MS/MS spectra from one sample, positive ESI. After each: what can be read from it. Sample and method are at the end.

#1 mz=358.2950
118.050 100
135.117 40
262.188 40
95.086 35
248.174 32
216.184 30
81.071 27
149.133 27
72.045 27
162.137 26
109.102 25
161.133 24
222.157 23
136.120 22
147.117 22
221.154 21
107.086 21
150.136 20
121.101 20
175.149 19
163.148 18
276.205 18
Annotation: Best ion formula, uncertain: C20H40NO4+. RT 13.7 min.

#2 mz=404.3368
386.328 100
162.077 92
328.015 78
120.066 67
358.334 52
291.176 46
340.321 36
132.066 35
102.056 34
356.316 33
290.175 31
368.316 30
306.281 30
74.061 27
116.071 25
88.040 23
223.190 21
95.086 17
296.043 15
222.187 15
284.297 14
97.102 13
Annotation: Mass differences fit H2O to 386.328, CH2O2 to 358.334. Fragments with one fitting formula: 162.077 C6H12NO4+, 132.066 C5H10NO3+, 120.066 C4H10NO3+, 116.071 C5H10NO2+, 102.056 C4H8NO2+, 97.102 C7H13+, 95.086 C7H11+, 88.040 C3H6NO2+, 74.061 C3H8NO+. RT 13.7 min.

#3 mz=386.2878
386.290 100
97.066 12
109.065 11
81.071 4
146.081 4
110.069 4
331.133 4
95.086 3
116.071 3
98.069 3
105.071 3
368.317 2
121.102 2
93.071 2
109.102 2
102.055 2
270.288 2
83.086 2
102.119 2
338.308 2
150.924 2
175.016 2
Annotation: Fragments with one fitting formula: 146.081 C6H12NO3+, 121.102 C9H13+, 116.071 C5H10NO2+, 109.102 C8H13+, 109.065 C7H9O+, 105.071 C8H9+, 102.055 C4H8NO2+, 97.066 C6H9O+, 95.086 C7H11+, 83.086 C6H11+. RT 13.7 min.

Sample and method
Source given for the study: cereal vinegar sediment (food)
Mass spectrometer: Q Exactive HF-X
Extract: 80% methanol
Material: cereal vinegar sediment
Method: positive mode, HSS T3, Q Exactive HF-X
Title: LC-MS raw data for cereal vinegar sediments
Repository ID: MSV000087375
